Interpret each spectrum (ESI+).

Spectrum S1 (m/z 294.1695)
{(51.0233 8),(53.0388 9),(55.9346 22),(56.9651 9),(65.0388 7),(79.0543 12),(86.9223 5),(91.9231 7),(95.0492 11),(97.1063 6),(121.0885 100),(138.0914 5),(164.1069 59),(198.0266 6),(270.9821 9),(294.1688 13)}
Best ion formula, uncertain: C16H24NO4+. RT = 414 s.
Assigned peaks: 51.0233 C4H3+; 53.0388 C4H5+; 65.0388 C5H5+; 79.0543 C6H7+; 95.0492 C6H7O+; 121.0885 C8H11N+•; 138.0914 C8H12NO+; 164.1069 C10H14NO+; 294.1688 C16H24NO4+ (precursor)

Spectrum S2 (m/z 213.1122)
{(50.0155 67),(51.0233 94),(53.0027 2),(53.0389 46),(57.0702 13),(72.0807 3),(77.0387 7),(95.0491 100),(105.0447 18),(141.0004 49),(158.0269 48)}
Best ion formula, uncertain: C11H17O4+. Another ion of the same compound would help confirm this. RT = 489 s.
Assigned peaks: 50.0155 C4H2+•; 51.0233 C4H3+; 53.0389 C4H5+; 57.0702 C4H9+; 77.0387 C6H5+; 95.0491 C6H7O+

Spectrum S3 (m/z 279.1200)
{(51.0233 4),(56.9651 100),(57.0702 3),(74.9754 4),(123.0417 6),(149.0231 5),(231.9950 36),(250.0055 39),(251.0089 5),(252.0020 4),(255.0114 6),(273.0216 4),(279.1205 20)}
Best ion formula, uncertain: C13H20NaO5+. Possibly formed in the source. Much of the strong signal is not assigned to this ion. RT = 427 s

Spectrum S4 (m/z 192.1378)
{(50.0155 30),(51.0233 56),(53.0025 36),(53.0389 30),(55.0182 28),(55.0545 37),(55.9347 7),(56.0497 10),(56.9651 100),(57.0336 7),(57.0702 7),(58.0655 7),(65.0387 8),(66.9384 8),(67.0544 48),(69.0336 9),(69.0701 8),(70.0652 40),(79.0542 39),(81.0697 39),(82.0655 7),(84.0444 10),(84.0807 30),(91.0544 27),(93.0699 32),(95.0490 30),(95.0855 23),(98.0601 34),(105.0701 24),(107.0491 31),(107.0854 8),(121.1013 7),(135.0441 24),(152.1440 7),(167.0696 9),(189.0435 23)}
Ion formula C12H18NO+; adduct and structure open. RT = 466 s.
Assigned peaks: 50.0155 C4H2+•; 51.0233 C4H3+; 53.0025 C3HO+; 53.0389 C4H5+; 55.0182 C3H3O+; 55.0545 C4H7+; 56.0497 C3H6N+; 57.0336 C3H5O+; 57.0702 C4H9+; 58.0655 C3H8N+; 65.0387 C5H5+; 67.0544 C5H7+; 69.0336 C4H5O+; 69.0701 C5H9+; 70.0652 C4H8N+; 79.0542 C6H7+; 81.0697 C6H9+; 82.0655 C5H8N+; 84.0444 C4H6NO+; 84.0807 C5H10N+; 91.0544 C7H7+; 93.0699 C7H9+ (C5H9NO lost); 95.0490 C6H7O+ (C6H11N lost); 95.0855 C7H11+ (C5H7NO lost); 98.0601 C5H8NO+ (C7H10 lost); 105.0701 C8H9+ (C4H9NO lost); 107.0491 C7H7O+ (C5H11N lost); 107.0854 C8H11+ (C4H7NO lost); 121.1013 C9H13+ (C3H5NO lost)

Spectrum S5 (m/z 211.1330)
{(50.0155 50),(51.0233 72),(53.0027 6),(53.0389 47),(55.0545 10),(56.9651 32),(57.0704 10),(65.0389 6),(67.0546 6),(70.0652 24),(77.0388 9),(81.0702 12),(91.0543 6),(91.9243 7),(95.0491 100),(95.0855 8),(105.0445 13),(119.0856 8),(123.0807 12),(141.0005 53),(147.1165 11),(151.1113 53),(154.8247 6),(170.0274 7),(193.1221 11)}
Losses from the precursor: H2O to 193.1221, C2H4O2 to 151.1113, CH2O2 + H2O to 147.1165. Small ions: 147.1165 C11H15+, 123.0807 C8H11O+, 119.0856 C9H11+, 95.0855 C7H11+, 95.0491 C6H7O+, 91.0543 C7H7+, 81.0702 C6H9+, 77.0388 C6H5+, 67.0546 C5H7+, 65.0389 C5H5+, 57.0704 C4H9+, 55.0545 C4H7+, 53.0389 C4H5+, 51.0233 C4H3+. Formula: undetermined. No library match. RT = 384 s

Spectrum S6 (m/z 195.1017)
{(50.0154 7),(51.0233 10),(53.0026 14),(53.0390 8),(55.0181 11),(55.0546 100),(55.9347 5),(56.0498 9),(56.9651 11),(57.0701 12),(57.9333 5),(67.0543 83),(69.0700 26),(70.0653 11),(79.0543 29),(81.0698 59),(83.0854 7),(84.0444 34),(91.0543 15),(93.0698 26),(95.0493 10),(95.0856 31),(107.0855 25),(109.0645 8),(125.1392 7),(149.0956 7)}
Small ions: 107.0855 C8H11+, 95.0856 C7H11+, 95.0493 C6H7O+, 93.0698 C7H9+, 91.0543 C7H7+, 83.0854 C6H11+, 81.0698 C6H9+, 79.0543 C6H7+, 70.0653 C4H8N+, 69.0700 C5H9+, 67.0543 C5H7+, 57.0701 C4H9+, 56.0498 C3H6N+, 55.0546 C4H7+, 55.0181 C3H3O+, 53.0390 C4H5+, 51.0233 C4H3+. Commonly read as 91.0543 (benzyl or tropylium), though other structures fit. Formula: undetermined. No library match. RT = 490 s

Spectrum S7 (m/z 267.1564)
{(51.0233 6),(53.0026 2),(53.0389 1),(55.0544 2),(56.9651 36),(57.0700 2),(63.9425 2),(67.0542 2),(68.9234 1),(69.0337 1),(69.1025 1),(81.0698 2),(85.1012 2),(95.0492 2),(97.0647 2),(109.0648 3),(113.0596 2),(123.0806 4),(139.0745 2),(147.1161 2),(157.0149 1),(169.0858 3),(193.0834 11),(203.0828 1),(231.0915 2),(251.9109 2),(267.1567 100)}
Small ions: 113.0596 C6H9O2+, 81.0698 C6H9+, 67.0542 C5H7+, 57.0700 C4H9+, 55.0544 C4H7+, 51.0233 C4H3+. Formula: undetermined. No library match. RT = 424 s

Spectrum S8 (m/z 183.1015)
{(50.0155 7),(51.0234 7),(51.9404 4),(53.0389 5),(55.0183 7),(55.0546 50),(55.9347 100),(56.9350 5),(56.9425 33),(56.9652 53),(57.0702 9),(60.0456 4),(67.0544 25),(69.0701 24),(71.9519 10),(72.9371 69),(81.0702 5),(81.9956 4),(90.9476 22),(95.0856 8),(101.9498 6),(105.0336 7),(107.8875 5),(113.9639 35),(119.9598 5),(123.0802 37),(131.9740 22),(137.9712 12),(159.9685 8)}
Best ion formula, uncertain: C10H15O3+. Much of the strong signal is not assigned to this ion. RT = 496 s

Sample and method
Species: Homo sapiens
Acquired on: Q Exactive
Material: plasma
Clinical group: first episode psychosis
Project: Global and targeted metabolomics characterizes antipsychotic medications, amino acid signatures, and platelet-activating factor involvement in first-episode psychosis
